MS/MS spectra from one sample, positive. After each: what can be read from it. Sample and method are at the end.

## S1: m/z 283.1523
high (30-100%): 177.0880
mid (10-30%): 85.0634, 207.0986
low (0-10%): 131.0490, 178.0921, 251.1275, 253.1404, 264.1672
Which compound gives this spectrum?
The ion is C15H23O5+. This scan alone may not settle the call. Much of the strong signal is not assigned to this ion. RT = 4.6 min

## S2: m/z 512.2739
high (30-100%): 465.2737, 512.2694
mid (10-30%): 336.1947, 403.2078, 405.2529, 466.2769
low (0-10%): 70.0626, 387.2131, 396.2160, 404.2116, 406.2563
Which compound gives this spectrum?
Ion formula probably C28H38N3O6+. RT = 4.7 min

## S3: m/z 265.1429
high (30-100%): 81.0697 [C6H9+], 95.0854 [C7H11+], 102.0913, 119.0853 [C9H11+], 123.1164 [C9H15+], 125.0055, 139.0390 [C7H7O3+], 144.1017, 168.0778 [C9H12O3+•], 175.0748 [C11H11O2+ (C4H10O2 lost)], 193.0859 [C11H13O3+ (C4H8O lost)], 203.1062 [C13H15O2+ (C2H6O2 lost)], 247.1319 [C15H19O3+ (H2O lost)], 265.1425 [precursor]
mid (10-30%): 142.0391, 159.1165 [C12H15+], 161.0952 [C11H13O+], 214.1433
What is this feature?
Likely formula C15H20O4 ([M+H]+, ion C15H21O4+). This scan alone may not settle the call. RT = 2.2 min

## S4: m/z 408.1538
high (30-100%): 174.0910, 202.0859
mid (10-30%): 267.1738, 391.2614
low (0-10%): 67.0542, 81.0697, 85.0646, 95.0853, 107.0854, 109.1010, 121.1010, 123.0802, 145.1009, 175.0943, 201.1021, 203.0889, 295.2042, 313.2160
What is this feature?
By mass alone: 95.0853 C7H11+, 85.0646 C5H9O+, 81.0697 C6H9+. Ranked ion formulas (unconfirmed): C22H22N3O5+ (score 0.13, explains 82%). RT = 5.8 min

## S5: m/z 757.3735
high (30-100%): 757.3766 [precursor]
mid (10-30%): 337.1588 [C25H21O+], 695.3739 [C38H56NaO10+ (CH2O3 lost)]
low (0-10%): 58.0653, 177.0880 [C9H14NaO2+], 207.0987 [C10H16NaO3+], 242.1128, 292.2635, 310.2739, 312.1908, 338.1617, 381.1846 [C27H25O2+], 397.2435 [C18H37O9+], 413.2111 [C28H29O3+], 613.3317 [C33H50NaO9+], 655.3452, 696.3790, 697.3531 [C37H54NaO11+ (C2H4O2 lost)]
Best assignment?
Ion formula probably C39H58NaO13+. RT = 5.5 min

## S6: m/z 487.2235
high (30-100%): 105.0333 [C7H5O+], 445.2938, 446.2970
mid (10-30%): 85.0646 [C5H9O+], 113.0595 [C6H9O2+], 267.1738 [C19H23O+], 297.2206, 409.2727, 427.2833, 445.2124 [C27H29N2O4+ (C2H2O lost)], 487.2221 [precursor]
low (0-10%): 95.0490 [C6H7O+], 97.0647 [C6H9O+], 191.0699 [C11H11O3+], 351.2309, 391.2621, 410.2762, 469.2107 [C29H29N2O4+ (H2O lost)]
Best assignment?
[M+H]+ of C29H30N2O5; a weak lead is Chrysosporazine U, COc1cc(CC2CN(C(=O)c3ccccc3)C(Cc3ccccc3)CN2C(C)=O)cc2c1OCO2 or something close to it. RT = 5.6 min.
Candidates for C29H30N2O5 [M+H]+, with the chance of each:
Chrysosporazine U, COc1cc(CC2CN(C(=O)c3ccccc3)C(Cc3ccccc3)CN2C(C)=O)cc2c1OCO2, p=19%
Chrysosporazine D, COc1cc(CC2CN(C(C)=O)C(Cc3ccccc3)CN2C(=O)c2ccccc2)cc2c1OCO2, p=14%
not listed, p=67%

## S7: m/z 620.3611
high (30-100%): 125.0959 [C8H13O+], 189.1118 [C9H17O4+], 227.1273 [C12H19O4+], 397.2212 [C21H33O7+], 415.2316 [C21H35O8+]
mid (10-30%): 97.1010 [C7H13+], 153.0907 [C9H13O2+], 181.1332, 209.1285, 245.1378 [C12H21O5+], 323.6771, 567.3149 [C30H47O10+ (2 H2O + NH3 lost)], 585.3256 [C30H49O11+ (H2O + NH3 lost)]
low (0-10%): 107.0854 [C8H11+], 171.1012 [C9H15O3+], 322.2117, 379.2106, 549.3048 [C30H45O9+ (H9NO3 lost)]
Identity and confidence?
Ion formula probably C30H54NO12+. RT = 5.8 min

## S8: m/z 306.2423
high (30-100%): 138.0548 [C7H8NO2+], 163.1479 [C12H19+], 241.1947 [C18H25+ (CH7NO2 lost)], 259.2053 [C18H27O+ (CH5NO lost)], 288.1955, 306.2422 [precursor]
mid (10-30%): 95.0854 [C7H11+], 105.0698 [C8H9+], 107.0854 [C8H11+], 109.1010 [C8H13+], 119.0854 [C9H11+], 121.1010 [C9H13+], 161.1322 [C12H17+], 205.1584 [C14H21O+], 217.1946 [C16H25+ (C3H7NO2 lost)], 260.2010 [C17H26NO+ (C2H6O lost)], 277.2157 [C18H29O2+ (CH3N lost)], 288.2313 [C19H30NO+ (H2O lost)]
What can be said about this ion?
The ion is C19H32NO2+. RT = 4.8 min

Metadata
Sample origin: Alternaria
Instrument: Q Exactive
Study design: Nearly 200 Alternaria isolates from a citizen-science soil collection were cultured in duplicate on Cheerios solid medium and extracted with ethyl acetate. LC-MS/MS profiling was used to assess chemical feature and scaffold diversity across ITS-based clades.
Time: 3 weeks
Extract: ethyl acetate
Material: fungal culture extract
Method: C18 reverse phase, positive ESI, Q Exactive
Data set: Chemical and Genetic Fungal Diversity
